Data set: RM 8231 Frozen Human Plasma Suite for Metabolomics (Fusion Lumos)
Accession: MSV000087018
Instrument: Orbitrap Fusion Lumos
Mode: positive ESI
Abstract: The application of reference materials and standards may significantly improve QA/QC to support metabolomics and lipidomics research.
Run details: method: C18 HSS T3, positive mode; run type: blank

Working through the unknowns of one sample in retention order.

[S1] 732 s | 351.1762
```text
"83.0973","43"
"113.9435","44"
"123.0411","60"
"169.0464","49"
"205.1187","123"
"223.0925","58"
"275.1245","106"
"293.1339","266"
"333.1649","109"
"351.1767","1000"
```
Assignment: Tentative composition C17H28NaO6+. Estimated probability 0.88.
Peak formulas, by exact mass: 123.0411 = C5H8NaO2+; 169.0464 = C6H10NaO4+ (loss of C11H18O2); 205.1187 = C11H18NaO2+ (loss of C6H10O4); 223.0925 = C10H16NaO4+ (loss of C7H12O2); 293.1339 = C14H22NaO5+ (loss of C3H6O); 333.1649 = C17H26NaO5+ (loss of H2O); 351.1767 = precursor

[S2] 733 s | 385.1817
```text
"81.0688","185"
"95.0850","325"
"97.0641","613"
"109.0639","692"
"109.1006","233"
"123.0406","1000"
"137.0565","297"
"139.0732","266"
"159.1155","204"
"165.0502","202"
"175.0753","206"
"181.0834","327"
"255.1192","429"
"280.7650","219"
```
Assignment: Low-mass fragments fit 159.1155 C12H15+, 109.1006 C8H13+, 97.0641 C6H9O+, 95.0850 C7H11+, 81.0688 C6H9+. Formula: undetermined. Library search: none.

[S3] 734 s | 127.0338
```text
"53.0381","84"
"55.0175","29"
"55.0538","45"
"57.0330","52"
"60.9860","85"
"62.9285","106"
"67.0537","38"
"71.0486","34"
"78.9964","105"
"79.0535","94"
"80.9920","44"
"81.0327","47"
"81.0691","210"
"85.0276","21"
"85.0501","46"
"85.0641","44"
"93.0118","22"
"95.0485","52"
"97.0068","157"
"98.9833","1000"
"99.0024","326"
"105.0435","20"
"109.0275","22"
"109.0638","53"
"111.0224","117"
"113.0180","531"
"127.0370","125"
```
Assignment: Precursor loses C2H4 to 99.0024. Low-mass fragments fit 53.0381 C4H5+. Formula: undetermined. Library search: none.

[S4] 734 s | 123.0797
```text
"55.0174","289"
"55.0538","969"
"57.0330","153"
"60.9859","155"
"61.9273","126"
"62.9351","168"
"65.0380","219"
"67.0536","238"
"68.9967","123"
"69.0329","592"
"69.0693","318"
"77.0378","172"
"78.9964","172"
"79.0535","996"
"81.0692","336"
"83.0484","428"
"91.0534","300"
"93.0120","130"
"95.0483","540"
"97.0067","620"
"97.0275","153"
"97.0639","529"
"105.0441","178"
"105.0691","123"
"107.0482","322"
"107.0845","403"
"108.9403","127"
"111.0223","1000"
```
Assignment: Composition C8H11O+; not identified further. Estimated probability 0.99.
Peak formulas, by exact mass: 55.0174 = C3H3O+ (loss of C5H8); 55.0538 = C4H7+ (loss of C4H4O); 57.0330 = C3H5O+ (loss of C5H6); 65.0380 = C5H5+ (loss of C3H6O); 67.0536 = C5H7+ (loss of C3H4O); 69.0329 = C4H5O+ (loss of C4H6); 69.0693 = C5H9+ (loss of C3H2O); 77.0378 = C6H5+ (loss of C2H6O); 79.0535 = C6H7+ (loss of C2H4O); 81.0692 = C6H9+ (loss of C2H2O); 83.0484 = C5H7O+ (loss of C3H4); 91.0534 = C7H7+ (loss of CH4O); 95.0483 = C6H7O+ (loss of C2H4); 97.0639 = C6H9O+ (loss of C2H2); 105.0691 = C8H9+ (loss of H2O); 107.0482 = C7H7O+ (loss of CH4)

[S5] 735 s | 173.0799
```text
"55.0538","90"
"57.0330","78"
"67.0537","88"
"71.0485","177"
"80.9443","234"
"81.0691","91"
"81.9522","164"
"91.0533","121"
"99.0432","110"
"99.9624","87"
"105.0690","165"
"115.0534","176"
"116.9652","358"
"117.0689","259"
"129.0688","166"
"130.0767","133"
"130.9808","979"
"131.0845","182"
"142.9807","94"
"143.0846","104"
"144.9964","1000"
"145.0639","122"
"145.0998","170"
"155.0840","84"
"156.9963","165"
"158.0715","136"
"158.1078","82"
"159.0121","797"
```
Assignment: Tentative composition C8H13O4+. The call may need more than this one scan. Some main peaks are unassigned, so the spectrum may be mixed.

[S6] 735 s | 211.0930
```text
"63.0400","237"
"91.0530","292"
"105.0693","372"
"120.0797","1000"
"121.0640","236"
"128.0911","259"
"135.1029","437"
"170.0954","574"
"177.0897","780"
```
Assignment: Low-mass fragments fit 120.0797 C8H10N+. Often a marker: 120.0797 (phenylalanine immonium); isomers are possible. Formula: undetermined. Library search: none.

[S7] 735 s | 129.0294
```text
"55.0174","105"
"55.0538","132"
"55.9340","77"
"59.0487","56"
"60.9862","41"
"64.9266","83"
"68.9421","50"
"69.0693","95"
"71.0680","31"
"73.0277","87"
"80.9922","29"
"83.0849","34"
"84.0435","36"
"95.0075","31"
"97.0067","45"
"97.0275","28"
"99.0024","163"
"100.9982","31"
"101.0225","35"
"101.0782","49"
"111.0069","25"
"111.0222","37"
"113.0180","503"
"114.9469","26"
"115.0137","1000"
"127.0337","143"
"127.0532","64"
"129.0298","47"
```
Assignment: Reads as magnesium adduct ion (MgC6H5N2+). Estimated probability 0.91.

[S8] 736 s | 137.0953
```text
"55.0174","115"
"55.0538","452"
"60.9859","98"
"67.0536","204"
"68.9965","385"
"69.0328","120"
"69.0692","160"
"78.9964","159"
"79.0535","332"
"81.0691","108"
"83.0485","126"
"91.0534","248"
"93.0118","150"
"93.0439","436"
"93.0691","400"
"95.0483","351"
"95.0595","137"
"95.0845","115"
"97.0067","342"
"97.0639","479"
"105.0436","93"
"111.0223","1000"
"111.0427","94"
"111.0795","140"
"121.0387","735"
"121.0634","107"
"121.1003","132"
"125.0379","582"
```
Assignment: Composition C9H13O+; not identified further. Some main peaks are unassigned, so the spectrum may be mixed.
